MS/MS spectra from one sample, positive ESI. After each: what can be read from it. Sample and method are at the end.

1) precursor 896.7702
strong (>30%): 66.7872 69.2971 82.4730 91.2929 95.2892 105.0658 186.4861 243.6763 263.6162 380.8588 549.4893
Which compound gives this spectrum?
Tentative composition C57H102NO6+. Much of the strong signal is not assigned to this ion.

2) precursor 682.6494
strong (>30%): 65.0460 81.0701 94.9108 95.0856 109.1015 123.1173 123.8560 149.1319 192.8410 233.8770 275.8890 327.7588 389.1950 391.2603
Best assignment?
Tentative composition C46H84NO2+.

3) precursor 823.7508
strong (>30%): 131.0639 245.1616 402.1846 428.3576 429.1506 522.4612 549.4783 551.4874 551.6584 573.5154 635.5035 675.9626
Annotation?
Ion formula C50H99N2O6+; adduct and structure open. Another ion of the same compound would help confirm this.

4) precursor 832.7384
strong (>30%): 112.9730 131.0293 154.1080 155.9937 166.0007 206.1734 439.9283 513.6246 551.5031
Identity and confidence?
Ion formula C52H98NO6+; adduct and structure open.

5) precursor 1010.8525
strong (>30%): 184.0724 [C5H15NO4P+]
medium (5-30%): 71.9917 90.0659 105.9733 146.9616 297.6764 384.8719 478.1614 631.0422 920.5790 944.0219
Identity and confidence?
Tentative composition C60H117NO8P+.

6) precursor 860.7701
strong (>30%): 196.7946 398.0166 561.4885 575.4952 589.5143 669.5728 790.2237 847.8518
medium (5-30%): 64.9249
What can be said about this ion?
Tentative composition C54H102NO6+.

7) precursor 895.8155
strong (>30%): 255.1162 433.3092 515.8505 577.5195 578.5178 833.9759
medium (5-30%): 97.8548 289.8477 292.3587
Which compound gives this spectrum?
Ion formula C55H108NO7+; adduct and structure open. The selected precursor is its M+1 isotope peak.

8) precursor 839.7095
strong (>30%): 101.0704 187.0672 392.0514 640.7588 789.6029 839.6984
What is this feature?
Ion formula C52H96NaO6+; adduct and structure open. Another ion of the same compound would help confirm this. Much of the strong signal is not assigned to this ion.

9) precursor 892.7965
strong (>30%): 577.5177 [C37H69O4+]
medium (5-30%): 83.8938 141.0531 273.2719 275.1845 [C14H27O5+] 388.3329 [C26H44O2+•] 593.5134 [C37H69O5+] 664.8344
Which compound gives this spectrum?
Likely formula C55H102O7 ([M+NH4]+, ion C55H106NO7+).

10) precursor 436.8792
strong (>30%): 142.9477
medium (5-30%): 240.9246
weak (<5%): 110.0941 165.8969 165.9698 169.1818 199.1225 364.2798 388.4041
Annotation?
Reads as inorganic or metal-containing ion.

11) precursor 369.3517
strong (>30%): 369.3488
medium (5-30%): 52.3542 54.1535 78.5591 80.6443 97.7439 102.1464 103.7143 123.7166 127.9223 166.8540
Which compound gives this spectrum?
Ion formula C27H45+; adduct and structure open. A better scan would help confirm this. Much of the strong signal is not assigned to this ion.

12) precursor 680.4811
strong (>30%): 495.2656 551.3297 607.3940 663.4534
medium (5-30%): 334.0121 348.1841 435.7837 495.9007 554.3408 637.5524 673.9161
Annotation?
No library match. Formula candidates: C35H67N3NaO8+ (score 0.19, explains 73%). Precursor loses NH3 to 663.4534.

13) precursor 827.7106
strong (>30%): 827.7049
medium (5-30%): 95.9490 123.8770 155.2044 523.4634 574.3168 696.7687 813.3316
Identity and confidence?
Ion formula C51H96NaO6+; adduct and structure open. Another ion of the same compound would help confirm this.

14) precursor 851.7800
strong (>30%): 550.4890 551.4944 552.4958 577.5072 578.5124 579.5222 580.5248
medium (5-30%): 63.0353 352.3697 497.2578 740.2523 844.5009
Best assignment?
Tentative composition C52H103N2O6+. Another ion of the same compound would help confirm this.

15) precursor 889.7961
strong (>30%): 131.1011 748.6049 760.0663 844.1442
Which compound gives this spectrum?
Ion formula C55H105N2O6+; adduct and structure open. Another ion of the same compound would help confirm this. Much of the strong signal is not assigned to this ion.

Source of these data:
Species: Homo sapiens
MS platform: Thermo Q Exactive Orbitrap
Sample metadata: strain: CWR22res; genotype: empty vector control; extract: butanol-methanol 1:1; material: prostate cancer cells; condition: CWR22res_EV; chromatography: Reversed phase; Acquity CSH C18 (100 x 2.1mm, 1.7um)
Title: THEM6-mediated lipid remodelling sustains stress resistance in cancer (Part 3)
